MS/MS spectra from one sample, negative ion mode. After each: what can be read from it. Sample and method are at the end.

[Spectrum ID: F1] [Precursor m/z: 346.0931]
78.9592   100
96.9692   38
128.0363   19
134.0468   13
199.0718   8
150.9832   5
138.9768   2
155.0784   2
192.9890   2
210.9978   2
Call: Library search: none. No formula scored well. Eluted at 464 s.

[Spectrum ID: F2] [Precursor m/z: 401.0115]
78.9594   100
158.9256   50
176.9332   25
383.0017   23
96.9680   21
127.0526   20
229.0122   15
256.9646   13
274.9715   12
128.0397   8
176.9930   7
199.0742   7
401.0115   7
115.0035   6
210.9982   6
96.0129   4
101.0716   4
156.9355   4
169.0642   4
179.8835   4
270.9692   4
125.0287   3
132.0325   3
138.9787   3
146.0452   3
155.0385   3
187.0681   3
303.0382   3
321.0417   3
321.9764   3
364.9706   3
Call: Likely inorganic or metal-containing ion. This scan alone may not settle the call. Confidence 0.78. Eluted at 458 s.

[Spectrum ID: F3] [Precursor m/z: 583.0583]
323.0236   100
259.0206   33
96.9694   21 (H2O4P-)
78.9594   9 (O3P-)
324.0168   4
378.0076   4
211.0104   3
260.0189   3
300.0467   3
322.0545   3
324.0345   3
325.0319   3
338.9900   3
380.0155   3
407.1151   3
Call: Tentative composition C15H25N2O18P2-. This ion alone may not settle the call. Confidence 0.83. Eluted at 468 s.

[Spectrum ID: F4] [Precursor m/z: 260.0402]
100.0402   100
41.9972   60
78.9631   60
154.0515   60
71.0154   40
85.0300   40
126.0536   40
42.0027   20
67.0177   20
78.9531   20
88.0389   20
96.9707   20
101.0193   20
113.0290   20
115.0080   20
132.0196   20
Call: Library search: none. No formula scored well. Small ions: 100.0402 C4H6NO2-, 88.0389 C3H6NO2-, 85.0300 C4H5O2-. Eluted at 462 s.

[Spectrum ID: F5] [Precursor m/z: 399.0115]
168.9911   100 (C3H6O6P-)
78.9581   94 (O3P-)
96.9707   47 (H2O4P-)
178.8879   16
229.0100   16 (C5H10O8P-)
150.9800   12 (C3H4O5P-)
59.0140   8 (C2H3O2-)
121.9945   8
211.0063   8
228.9547   8
74.0222   4
124.0533   4
136.9667   4
150.9886   4
153.0607   4
210.0868   4
210.9920   4
241.0115   4
259.0274   4
272.0875   4
282.9695   4
301.0479   4
Call: Tentative composition C8H17O14P2-. Confidence 0.81. Eluted at 467 s.

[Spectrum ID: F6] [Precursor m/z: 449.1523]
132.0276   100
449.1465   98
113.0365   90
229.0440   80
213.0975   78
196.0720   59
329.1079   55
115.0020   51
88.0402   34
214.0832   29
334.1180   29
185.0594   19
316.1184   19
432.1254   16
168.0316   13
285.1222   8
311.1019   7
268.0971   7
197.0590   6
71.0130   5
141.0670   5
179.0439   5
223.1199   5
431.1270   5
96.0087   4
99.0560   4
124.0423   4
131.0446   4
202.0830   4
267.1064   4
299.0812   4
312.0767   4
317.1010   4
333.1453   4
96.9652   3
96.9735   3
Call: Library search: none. Ranked ion formulas (unconfirmed): C16H25N4O11- (score 0.39, explains 93%); C20H25N4O6S- (score 0.35, explains 98%). Neutral losses: NH3 to 432.1254. Small ions: 88.0402 C3H6NO2-, 71.0130 C3H3O2-. Eluted at 467 s.

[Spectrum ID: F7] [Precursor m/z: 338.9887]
78.9580   100 (O3P-)
168.9945   43
96.9665   10
259.0180   8
241.0155   6
150.9781   5
158.9324   3
259.0316   3
Call: Ion C6H13O12P2-, likely [M-H]- of C6H14O12P2; structure open. This scan alone may not settle the call. Confidence 0.80. Eluted at 464 s.
Possible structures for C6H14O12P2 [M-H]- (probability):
  Fructose 2,6-bisphosphate, O=P(O)(O)OCC1OC(CO)(OP(=O)(O)O)C(O)C1O, p=0.23
  Fosfructose, O=P(O)(O)OCC1OC(O)(COP(=O)(O)O)C(O)C1O, p=0.09
  Glucose-1,6-diphosphate, O=P(O)(O)OCC1OC(OP(=O)(O)O)C(O)C(O)C1O, p=0.04
  1,6-di-O-phosphono-fructose, O=C(COP(=O)(O)O)C(O)C(O)C(O)COP(=O)(O)O, p=0.03
  something else, p=0.61

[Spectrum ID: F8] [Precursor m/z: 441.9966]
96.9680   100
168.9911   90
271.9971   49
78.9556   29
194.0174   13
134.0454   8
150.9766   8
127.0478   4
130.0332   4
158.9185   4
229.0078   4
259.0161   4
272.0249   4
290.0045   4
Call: Likely metal adduct ion. Confidence 0.50. Eluted at 467 s.

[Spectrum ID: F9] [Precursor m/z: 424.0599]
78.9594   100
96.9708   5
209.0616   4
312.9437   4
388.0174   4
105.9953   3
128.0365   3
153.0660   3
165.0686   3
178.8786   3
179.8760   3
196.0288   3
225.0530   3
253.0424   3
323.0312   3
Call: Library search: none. Ranked ion formulas (unconfirmed): C14H19ClN3O8S- (score 0.12, explains 87%). Eluted at 459 s.

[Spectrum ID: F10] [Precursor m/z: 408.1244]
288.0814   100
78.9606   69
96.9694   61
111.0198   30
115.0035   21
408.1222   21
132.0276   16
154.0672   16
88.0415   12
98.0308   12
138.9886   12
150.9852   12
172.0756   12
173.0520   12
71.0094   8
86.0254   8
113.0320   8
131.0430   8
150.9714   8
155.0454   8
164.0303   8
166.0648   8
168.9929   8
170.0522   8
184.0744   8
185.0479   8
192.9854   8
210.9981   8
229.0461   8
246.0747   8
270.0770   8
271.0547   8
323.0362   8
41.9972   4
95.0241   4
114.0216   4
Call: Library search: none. No formula scored well. Small ions: 115.0035 C4H3O4-, 88.0415 C3H6NO2-, 86.0254 C3H4NO2-. Eluted at 462 s.

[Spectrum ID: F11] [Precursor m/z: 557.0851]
346.0555   100
96.9694   11 (H2O4P-)
78.9594   8 (O3P-)
158.9203   8
378.1387   8
385.9772   8
176.9312   6
404.0024   6
200.9241   3
210.0175   3
210.9961   3
272.9619   3
273.9681   3
300.0394   3
323.0185   3
324.0345   3
328.0610   3
404.0137   3
426.0073   3
442.0722   3
483.9433   3
483.9928   3
Call: Tentative composition C15H23N6O13P2-. Confidence 0.51. Eluted at 456 s.
Possible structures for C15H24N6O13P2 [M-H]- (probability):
  Nc1ncnc2c1ncn2C1OC(COP(=O)(O)OP(=O)(O)OCC2OC(N)C(O)C2O)C(O)C1O, p=0.35
  NCC(=O)C(O)C(O)COP(=O)(O)OP(=O)(O)OCC1OC(n2cnc3c(N)ncnc32)C(O)C1O, p=0.08
  Nc1ncnc2c1ncn2C1OC(COP(=O)(O)OP(=O)(O)OCC2OC(O)C(N)C2O)C(O)C1O, p=0.04
  something else, p=0.53

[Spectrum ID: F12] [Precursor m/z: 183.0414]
78.9581   100
123.0085   50
139.0515   50 (C6H7N2O2- loss of CO2)
Call: Tentative composition C7H7N2O4-. Confidence 0.71. Eluted at 463 s.

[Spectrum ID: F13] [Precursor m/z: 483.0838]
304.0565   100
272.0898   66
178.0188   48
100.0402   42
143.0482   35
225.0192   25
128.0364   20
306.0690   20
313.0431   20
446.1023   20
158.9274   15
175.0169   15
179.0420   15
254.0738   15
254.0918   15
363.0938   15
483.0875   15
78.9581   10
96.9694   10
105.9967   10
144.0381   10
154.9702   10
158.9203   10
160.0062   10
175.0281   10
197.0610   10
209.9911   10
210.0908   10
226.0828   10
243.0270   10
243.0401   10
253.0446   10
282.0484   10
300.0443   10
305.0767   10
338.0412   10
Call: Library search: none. Ranked ion formulas (unconfirmed): C18H19N4O10S- (score 0.31, explains 91%). Small ions: 100.0402 C4H6NO2-. Eluted at 462 s.

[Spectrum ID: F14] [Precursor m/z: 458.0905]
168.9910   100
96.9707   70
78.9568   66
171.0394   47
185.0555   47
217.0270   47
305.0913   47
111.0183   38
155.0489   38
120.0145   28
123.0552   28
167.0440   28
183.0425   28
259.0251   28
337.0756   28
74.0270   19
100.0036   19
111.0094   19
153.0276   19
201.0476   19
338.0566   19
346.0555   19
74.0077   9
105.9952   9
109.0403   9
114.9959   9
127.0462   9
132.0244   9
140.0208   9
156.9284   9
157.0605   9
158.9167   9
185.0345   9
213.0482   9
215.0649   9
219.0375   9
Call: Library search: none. No formula scored well. Small ions: 111.0094 C5H3O3-, 100.0036 C3H2NO3-. Eluted at 468 s.

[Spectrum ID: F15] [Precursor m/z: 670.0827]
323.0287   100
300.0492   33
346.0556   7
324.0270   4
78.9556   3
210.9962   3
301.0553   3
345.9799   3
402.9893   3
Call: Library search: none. Ranked ion formulas (unconfirmed): C26H25NO18P- (score 0.12, explains 90%). Eluted at 459 s.

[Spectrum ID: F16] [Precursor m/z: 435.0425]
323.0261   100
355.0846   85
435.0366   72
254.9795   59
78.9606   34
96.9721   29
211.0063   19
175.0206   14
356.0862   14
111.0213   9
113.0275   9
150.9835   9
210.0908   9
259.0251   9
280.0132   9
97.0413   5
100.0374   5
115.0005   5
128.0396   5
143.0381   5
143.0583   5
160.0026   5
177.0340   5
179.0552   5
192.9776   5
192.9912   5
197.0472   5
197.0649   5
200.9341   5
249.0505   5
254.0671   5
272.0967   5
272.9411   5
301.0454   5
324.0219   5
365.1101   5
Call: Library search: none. No formula scored well. Neutral losses: SO3 to 355.0846, C6H12O6 to 254.9795. Eluted at 462 s.

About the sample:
Source: Homo sapiens
Instrument: ABI Sciex 6600 TripleTOF
Strain: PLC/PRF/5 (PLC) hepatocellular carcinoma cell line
Genotype: circLARP2 knockout
Material: Cultured cells
Sample: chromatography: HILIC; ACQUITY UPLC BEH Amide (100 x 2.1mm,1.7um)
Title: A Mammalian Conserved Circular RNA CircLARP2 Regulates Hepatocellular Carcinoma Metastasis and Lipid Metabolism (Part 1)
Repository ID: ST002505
